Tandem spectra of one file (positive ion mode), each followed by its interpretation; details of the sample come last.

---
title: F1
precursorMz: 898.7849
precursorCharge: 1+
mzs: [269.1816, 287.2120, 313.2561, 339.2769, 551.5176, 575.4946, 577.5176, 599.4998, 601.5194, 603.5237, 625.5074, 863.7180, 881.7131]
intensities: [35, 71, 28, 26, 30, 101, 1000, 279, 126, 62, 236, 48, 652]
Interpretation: The ion is C57H104NO6+. RT = 27.5 min

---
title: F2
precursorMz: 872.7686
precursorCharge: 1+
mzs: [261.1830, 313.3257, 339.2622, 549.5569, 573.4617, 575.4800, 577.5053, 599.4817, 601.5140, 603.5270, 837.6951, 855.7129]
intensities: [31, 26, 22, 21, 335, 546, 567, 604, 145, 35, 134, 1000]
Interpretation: The ion is C55H102NO6+. Some main peaks are unassigned, so the spectrum may be mixed. RT = 27.4 min

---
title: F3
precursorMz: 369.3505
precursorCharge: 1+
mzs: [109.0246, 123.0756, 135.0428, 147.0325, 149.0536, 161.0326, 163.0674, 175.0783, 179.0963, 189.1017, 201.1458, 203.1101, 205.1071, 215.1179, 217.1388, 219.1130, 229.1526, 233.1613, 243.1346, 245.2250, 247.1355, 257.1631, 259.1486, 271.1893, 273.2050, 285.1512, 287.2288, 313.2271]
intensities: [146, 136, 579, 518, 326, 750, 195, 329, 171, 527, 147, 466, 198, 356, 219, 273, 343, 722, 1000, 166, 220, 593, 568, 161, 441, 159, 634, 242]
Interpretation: The ion is C27H45+. A better scan would help confirm this. Some main peaks are unassigned, so the spectrum may be mixed. RT = 27.7 min

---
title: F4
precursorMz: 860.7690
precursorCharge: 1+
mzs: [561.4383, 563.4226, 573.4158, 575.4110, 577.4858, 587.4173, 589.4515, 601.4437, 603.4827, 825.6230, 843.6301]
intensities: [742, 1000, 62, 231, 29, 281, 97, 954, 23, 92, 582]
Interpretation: Best ion formula, uncertain: C54H102NO6+. A better scan would help confirm this. Some main peaks are unassigned, so the spectrum may be mixed. RT = 27.4 min

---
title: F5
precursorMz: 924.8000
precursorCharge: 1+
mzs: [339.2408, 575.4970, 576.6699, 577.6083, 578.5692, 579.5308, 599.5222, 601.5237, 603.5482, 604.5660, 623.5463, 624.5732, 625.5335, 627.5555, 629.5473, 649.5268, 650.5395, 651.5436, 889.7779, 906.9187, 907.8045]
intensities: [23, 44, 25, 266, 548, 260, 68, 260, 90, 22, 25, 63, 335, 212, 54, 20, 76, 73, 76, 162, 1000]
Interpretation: The ion is C59H106NO6+. RT = 27.4 min

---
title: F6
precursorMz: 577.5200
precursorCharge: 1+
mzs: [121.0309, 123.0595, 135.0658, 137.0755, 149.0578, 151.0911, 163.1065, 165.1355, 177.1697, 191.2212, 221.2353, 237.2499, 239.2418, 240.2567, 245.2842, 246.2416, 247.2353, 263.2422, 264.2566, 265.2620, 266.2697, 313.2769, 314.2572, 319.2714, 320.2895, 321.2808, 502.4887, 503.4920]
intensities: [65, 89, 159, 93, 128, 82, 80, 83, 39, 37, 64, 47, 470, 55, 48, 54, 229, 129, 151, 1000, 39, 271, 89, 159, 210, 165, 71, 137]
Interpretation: The ion is C37H69O4+. A better scan would help confirm this. Some main peaks are unassigned, so the spectrum may be mixed. RT = 27.7 min

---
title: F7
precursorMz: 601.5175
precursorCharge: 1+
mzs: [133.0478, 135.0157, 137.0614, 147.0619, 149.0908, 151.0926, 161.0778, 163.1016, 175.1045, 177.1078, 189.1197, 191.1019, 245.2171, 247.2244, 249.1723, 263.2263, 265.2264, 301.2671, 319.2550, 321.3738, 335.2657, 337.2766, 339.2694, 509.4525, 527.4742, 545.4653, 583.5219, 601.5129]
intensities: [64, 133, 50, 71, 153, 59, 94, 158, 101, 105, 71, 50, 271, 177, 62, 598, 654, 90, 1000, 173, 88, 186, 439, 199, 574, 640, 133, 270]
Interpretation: Best ion formula, uncertain: C39H69O4+. A better scan would help confirm this. Some main peaks are unassigned, so the spectrum may be mixed. RT = 27.7 min

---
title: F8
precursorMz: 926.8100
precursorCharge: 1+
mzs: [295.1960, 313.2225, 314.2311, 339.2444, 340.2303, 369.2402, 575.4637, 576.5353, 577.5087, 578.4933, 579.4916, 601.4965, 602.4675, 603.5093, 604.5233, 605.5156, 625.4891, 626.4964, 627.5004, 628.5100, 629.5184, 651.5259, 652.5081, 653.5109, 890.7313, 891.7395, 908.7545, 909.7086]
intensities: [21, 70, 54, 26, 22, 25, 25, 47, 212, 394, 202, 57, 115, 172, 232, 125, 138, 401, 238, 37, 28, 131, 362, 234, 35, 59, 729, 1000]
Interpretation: Best ion formula, uncertain: C59H106NO6+. What was isolated is the M+2 isotope of that ion. RT = 27.5 min

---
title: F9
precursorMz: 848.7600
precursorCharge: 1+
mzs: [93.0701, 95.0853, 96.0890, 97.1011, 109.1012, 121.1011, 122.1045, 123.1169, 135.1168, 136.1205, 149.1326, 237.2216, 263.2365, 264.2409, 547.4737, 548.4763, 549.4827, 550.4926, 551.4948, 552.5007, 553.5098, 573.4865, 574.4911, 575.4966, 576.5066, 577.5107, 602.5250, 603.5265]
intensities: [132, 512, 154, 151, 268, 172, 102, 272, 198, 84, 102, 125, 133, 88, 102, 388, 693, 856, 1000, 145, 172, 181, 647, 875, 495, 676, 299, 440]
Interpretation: The ion is C53H100NO6+. What was isolated is the M+2 isotope of that ion. RT = 27.3 min

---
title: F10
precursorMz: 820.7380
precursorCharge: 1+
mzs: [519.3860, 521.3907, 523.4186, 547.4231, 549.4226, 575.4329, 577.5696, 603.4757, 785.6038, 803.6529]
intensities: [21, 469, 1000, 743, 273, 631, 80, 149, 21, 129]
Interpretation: The ion is C51H98NO6+. A better scan would help confirm this. Some main peaks are unassigned, so the spectrum may be mixed. RT = 27.2 min

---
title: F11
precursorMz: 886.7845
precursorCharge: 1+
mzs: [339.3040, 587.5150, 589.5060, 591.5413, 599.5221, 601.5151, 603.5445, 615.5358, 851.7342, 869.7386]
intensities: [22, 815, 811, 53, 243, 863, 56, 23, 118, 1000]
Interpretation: The ion is C56H104NO6+. A better scan would help confirm this. RT = 27.4 min

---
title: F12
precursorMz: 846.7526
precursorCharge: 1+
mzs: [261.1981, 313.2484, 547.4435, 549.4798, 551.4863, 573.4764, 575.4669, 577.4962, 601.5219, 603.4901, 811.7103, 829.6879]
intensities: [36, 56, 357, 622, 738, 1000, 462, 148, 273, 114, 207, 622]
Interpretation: The ion is C53H100NO6+. RT = 27.4 min

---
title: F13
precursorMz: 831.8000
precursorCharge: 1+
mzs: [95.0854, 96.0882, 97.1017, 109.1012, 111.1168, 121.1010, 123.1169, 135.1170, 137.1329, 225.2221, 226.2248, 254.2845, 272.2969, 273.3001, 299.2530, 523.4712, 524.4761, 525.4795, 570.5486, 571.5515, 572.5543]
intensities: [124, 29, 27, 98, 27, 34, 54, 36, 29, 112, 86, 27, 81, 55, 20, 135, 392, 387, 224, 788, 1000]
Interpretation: By mass alone: 123.1169 C9H15+, 109.1012 C8H13+, 95.0854 C7H11+. No confident formula. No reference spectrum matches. RT = 27.6 min

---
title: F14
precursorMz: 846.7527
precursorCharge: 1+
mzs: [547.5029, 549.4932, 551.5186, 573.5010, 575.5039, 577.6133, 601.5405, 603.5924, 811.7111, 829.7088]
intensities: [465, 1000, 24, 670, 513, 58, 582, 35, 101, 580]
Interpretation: Best ion formula, uncertain: C53H100NO6+. RT = 27.3 min

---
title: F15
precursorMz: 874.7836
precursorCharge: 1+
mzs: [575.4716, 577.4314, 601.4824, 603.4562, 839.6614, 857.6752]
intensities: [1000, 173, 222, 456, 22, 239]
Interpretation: Best ion formula, uncertain: C55H104NO6+. A better scan would help confirm this. RT = 27.6 min

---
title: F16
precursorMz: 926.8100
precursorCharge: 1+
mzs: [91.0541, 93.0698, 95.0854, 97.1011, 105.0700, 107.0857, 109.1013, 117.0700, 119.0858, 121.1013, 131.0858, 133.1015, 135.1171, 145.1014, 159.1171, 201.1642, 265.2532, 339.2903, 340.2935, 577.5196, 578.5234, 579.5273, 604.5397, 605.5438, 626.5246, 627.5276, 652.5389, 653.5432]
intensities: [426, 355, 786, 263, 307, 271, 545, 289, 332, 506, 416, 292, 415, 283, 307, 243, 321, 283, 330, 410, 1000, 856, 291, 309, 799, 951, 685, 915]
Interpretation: The ion is C59H106NO6+. What was isolated is the M+2 isotope of that ion. Confidence 0.90. RT = 27.5 min

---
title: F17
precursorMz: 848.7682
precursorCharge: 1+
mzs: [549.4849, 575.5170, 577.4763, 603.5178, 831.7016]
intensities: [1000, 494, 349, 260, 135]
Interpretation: Best ion formula, uncertain: C53H102NO6+. RT = 27.6 min

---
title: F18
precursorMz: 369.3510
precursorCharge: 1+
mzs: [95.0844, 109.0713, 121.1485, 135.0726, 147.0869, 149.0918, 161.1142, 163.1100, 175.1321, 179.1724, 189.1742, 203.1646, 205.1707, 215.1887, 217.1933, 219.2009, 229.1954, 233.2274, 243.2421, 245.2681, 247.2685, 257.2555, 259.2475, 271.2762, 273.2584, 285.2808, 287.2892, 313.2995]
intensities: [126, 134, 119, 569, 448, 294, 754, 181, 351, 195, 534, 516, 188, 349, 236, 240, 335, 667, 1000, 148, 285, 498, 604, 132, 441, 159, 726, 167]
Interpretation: Best ion formula, uncertain: C27H45+. A better scan would help confirm this. Some main peaks are unassigned, so the spectrum may be mixed. RT = 27.5 min

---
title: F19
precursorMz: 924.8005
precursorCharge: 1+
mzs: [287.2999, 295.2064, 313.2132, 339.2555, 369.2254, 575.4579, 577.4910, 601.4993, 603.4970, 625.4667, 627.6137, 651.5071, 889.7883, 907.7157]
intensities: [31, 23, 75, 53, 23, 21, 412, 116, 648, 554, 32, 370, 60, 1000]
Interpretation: The ion is C59H106NO6+. RT = 27.5 min

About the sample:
Species: Homo sapiens
Mass spectrometer: LTQ Velos ETD
Material: blood plasma
Clinical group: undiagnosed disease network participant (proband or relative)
Method: LC-MS/MS lipidomics, positive mode
Project: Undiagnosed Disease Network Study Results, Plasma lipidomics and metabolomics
